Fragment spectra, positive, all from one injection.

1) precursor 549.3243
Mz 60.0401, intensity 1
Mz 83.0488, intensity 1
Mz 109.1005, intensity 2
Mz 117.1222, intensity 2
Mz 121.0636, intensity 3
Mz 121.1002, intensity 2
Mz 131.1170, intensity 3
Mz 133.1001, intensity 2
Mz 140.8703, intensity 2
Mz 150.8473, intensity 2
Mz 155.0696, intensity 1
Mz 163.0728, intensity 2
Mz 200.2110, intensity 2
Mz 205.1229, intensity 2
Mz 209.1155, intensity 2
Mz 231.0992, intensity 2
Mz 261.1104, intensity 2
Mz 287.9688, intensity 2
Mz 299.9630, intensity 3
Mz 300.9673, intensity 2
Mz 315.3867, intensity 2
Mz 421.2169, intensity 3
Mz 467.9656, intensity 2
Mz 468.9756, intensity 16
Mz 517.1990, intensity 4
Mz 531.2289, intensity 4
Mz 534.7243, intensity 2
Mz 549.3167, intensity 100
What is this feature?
By mass alone: 155.0696 C8H11O3+, 133.1001 C10H13+, 131.1170 C6H15N2O+, 121.1002 C9H13+, 109.1005 C8H13+, 83.0488 C5H7O+. RT = 440 s

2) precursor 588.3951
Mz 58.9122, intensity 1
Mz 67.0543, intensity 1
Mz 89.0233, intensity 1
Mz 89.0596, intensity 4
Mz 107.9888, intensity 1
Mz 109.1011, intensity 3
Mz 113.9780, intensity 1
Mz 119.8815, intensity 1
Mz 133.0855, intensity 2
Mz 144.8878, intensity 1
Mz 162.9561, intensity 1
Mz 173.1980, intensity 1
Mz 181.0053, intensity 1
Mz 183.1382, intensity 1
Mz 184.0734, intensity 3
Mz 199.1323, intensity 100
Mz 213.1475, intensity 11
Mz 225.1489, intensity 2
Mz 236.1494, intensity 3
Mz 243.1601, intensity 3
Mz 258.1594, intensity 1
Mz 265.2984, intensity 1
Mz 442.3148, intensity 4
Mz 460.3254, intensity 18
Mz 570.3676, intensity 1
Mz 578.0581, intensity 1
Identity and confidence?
Likely formula C27H54O12 ([M+NH4]+, ion C27H58NO12+). RT = 443 s.
Annotated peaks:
199.1323 C11H19O3+
213.1475 C12H21O3+
442.3148 C24H44NO6+
460.3254 C24H46NO7+

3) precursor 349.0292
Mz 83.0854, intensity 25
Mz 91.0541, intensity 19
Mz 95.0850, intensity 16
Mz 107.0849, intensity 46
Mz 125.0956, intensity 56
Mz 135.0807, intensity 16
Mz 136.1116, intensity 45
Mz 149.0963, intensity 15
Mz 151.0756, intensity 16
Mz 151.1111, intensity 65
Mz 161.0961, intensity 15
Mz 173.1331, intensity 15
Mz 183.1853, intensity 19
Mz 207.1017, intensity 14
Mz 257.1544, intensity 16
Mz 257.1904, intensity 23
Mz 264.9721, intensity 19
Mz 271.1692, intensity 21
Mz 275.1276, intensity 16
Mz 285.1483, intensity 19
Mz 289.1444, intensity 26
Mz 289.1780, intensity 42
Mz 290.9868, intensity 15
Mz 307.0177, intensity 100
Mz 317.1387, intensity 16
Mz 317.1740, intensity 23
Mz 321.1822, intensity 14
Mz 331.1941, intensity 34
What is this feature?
Mass differences fit C2H2O to 307.0177. By mass alone: 136.1116 C9H14N+, 125.0956 C8H13O+, 107.0849 C8H11+, 95.0850 C7H11+, 91.0541 C7H7+, 83.0854 C6H11+. Commonly read as 91.0541 (benzyl or tropylium), though other structures fit. RT = 505 s

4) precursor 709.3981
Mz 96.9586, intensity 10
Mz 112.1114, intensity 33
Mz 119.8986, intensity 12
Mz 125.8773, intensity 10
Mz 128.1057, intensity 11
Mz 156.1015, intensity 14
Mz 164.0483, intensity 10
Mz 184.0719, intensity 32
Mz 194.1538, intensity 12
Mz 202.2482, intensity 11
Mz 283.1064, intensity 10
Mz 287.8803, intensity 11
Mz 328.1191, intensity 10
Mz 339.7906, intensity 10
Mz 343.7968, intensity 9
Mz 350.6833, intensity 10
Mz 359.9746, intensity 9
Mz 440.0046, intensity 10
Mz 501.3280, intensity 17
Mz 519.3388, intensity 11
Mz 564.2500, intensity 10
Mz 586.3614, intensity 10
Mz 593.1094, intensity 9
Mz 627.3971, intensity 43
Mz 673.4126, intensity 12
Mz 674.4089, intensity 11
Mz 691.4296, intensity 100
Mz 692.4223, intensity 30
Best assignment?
By mass alone: 156.1015 C8H14NO2+, 112.1114 C7H14N+. RT = 438 s

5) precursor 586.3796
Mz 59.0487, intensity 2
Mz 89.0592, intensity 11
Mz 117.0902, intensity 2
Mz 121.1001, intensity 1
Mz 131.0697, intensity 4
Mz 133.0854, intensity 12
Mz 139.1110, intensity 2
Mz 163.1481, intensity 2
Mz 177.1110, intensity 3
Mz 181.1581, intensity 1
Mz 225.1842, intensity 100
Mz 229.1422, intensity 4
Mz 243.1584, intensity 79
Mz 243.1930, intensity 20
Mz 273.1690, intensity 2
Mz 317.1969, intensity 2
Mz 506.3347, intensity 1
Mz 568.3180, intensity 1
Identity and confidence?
Likely formula C27H52O12 ([M+NH4]+, ion C27H56NO12+). RT = 463 s.
Annotated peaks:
89.0592 C4H9O2+
133.0854 C6H13O3+
225.1842 C14H25O2+
229.1422 C12H21O4+
243.1584 C13H23O4+

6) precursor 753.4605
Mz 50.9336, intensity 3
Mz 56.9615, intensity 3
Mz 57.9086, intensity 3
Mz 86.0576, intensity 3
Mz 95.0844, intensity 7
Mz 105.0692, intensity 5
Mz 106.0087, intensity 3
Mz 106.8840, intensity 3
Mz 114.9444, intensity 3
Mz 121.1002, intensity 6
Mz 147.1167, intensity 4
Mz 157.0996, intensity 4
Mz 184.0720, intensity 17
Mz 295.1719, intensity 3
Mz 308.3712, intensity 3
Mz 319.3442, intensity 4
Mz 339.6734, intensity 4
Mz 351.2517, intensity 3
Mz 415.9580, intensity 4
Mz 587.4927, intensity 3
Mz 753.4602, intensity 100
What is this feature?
By mass alone: 147.1167 C11H15+, 121.1002 C9H13+, 105.0692 C8H9+. RT = 510 s

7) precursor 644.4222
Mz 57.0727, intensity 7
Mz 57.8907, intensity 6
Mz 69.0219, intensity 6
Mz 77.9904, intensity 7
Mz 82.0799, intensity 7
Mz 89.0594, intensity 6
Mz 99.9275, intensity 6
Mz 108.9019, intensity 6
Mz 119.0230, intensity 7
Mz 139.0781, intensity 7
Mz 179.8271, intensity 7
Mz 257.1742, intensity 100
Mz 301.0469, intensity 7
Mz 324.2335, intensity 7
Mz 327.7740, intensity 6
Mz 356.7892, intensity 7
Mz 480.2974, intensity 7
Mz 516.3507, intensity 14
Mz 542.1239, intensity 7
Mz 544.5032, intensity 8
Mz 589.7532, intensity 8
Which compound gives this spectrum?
Likely formula C30H58O13 ([M+NH4]+, ion C30H62NO13+). This scan alone may not settle the call. RT = 496 s.
Annotated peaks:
89.0594 C4H9O2+
257.1742 C14H25O4+
516.3507 C27H50NO8+

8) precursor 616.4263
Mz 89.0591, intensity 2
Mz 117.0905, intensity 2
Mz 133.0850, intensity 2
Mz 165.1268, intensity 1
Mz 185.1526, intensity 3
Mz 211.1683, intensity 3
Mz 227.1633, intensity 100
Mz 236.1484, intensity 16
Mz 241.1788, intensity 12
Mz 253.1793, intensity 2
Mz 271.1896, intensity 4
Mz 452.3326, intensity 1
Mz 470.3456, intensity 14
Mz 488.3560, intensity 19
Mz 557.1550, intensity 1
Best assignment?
Candidate ion formulas, none certain: C29H62NO12+ 0.49. RT = 508 s

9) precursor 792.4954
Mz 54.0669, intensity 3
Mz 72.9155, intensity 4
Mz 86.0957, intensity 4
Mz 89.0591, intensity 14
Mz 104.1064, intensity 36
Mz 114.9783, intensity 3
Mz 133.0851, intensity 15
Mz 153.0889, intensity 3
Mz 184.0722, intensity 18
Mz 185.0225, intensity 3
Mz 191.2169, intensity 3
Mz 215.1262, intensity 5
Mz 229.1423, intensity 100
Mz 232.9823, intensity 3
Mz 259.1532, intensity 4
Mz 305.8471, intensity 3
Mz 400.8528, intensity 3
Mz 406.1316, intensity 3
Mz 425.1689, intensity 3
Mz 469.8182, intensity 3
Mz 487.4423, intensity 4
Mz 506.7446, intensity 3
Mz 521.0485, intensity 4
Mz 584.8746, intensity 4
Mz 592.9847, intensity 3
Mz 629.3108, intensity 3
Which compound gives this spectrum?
Ion formula probably C36H74NO17+. This scan alone may not settle the call. RT = 444 s.
Annotated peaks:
89.0591 C4H9O2+
133.0851 C6H13O3+
184.0722 C9H12O4+•
215.1262 C11H19O4+
229.1423 C12H21O4+

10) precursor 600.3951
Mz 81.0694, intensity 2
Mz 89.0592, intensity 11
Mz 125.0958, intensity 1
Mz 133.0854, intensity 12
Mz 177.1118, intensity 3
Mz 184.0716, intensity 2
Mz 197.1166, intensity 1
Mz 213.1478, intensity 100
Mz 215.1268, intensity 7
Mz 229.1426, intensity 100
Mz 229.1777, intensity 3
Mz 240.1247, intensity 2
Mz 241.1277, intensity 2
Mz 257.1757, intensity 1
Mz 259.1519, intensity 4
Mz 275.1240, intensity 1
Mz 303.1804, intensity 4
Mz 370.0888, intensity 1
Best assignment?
Likely formula C28H54O12 ([M+NH4]+, ion C28H58NO12+). RT = 428 s.
Annotated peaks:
89.0592 C4H9O2+
133.0854 C6H13O3+
213.1478 C12H21O3+
215.1268 C11H19O4+
229.1426 C12H21O4+
259.1519 C13H23O5+

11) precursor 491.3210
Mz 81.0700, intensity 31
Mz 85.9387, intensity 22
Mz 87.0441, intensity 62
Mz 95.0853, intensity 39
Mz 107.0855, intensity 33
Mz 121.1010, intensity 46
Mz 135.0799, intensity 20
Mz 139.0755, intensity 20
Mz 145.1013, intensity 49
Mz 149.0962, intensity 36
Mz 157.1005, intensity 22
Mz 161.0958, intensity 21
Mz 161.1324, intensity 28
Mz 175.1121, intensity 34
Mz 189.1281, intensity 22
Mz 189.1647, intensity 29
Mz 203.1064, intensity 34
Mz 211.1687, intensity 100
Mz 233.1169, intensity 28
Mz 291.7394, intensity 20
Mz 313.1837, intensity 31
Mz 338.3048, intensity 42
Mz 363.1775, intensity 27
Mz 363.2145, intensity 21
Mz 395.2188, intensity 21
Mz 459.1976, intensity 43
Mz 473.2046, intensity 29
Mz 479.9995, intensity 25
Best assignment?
By mass alone: 161.1324 C12H17+, 157.1005 C12H13+, 135.0799 C9H11O+, 121.1010 C9H13+, 107.0855 C8H11+, 95.0853 C7H11+, 87.0441 C4H7O2+, 81.0700 C6H9+. RT = 506 s

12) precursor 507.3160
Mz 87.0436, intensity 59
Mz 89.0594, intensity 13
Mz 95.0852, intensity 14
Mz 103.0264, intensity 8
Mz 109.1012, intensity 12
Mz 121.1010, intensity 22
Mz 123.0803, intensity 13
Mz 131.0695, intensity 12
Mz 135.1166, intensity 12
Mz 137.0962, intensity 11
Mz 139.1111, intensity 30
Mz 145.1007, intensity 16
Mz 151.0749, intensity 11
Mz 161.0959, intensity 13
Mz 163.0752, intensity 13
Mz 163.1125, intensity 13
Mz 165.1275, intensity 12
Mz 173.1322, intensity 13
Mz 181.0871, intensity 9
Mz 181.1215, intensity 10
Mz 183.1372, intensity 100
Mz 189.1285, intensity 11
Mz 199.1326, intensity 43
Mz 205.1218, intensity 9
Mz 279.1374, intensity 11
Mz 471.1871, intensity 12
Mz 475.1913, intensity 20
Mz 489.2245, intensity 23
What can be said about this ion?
Candidate ion formulas, none certain: C25H47O10+ 0.75. If right, neutral C25H46O10, [M+H]+. If C25H47O10+: main product ions: 205.1218 C13H17O2+, 199.1326 C11H19O3+, 183.1372 C11H19O2+, 181.1215 C11H17O2+, 173.1322 C13H17+, 165.1275 C11H17O+, 163.0752 C10H11O2+, 161.0959 C11H13O+, 151.0749 C9H11O2+, 145.1007 C11H13+, 139.1111 C9H15O+, 137.0962 C9H13O+, 135.1166 C10H15+, 131.0695 C6H11O3+, 123.0803 C8H11O+, 121.1010 C9H13+, 109.1012 C8H13+, 95.0852 C7H11+, 89.0594 C4H9O2+, 87.0436 C4H7O2+. RT = 442 s

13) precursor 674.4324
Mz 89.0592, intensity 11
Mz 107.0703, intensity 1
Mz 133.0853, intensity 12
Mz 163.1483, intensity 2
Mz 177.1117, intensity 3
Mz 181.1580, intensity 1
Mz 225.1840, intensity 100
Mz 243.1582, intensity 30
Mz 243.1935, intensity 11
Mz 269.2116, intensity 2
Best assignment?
Likely formula C31H60O14 ([M+NH4]+, ion C31H64NO14+). This scan alone may not settle the call. RT = 468 s.
Annotated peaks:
89.0592 C4H9O2+
133.0853 C6H13O3+
225.1840 C14H25O2+
243.1582 C13H23O4+
243.1935 C14H27O3+

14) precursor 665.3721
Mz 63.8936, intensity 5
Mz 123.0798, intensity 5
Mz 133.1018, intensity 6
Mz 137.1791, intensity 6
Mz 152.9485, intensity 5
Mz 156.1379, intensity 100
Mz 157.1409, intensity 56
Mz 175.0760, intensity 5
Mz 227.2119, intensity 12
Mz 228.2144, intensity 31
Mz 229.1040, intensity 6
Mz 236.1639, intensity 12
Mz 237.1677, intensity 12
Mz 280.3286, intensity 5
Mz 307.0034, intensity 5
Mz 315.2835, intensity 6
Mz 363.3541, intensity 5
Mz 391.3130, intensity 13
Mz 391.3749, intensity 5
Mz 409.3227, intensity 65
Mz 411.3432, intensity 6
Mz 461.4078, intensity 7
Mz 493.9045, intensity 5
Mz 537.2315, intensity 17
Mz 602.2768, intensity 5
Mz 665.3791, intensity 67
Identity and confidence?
By mass alone: 156.1379 C9H18NO+, 123.0798 C8H11O+. RT = 437 s

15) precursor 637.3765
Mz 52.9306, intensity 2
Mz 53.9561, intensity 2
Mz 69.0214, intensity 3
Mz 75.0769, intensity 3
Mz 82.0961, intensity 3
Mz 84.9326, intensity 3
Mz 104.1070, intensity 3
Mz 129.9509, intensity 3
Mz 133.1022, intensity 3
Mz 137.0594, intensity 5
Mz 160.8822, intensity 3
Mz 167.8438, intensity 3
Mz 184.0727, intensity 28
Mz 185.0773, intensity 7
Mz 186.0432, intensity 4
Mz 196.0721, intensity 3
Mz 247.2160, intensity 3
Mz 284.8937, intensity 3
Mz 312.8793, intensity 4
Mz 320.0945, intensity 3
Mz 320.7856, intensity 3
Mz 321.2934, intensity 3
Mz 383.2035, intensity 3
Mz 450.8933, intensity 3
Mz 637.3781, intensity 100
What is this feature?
By mass alone: 137.0594 C8H9O2+, 104.1070 C5H14NO+. RT = 447 s

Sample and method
Source given for the study: environmental samples
Mass spectrometer: LTQ Orbitrap Elite
This injection: method: LC-MS/MS positive mode, LTQ Orbitrap Elite; extract: PPL solid-phase extraction; latitude and longitude as deposited: 32.58 N, 117.13 W; site: Imperial Beach; material: seawater or river water; setting: surf zone
Data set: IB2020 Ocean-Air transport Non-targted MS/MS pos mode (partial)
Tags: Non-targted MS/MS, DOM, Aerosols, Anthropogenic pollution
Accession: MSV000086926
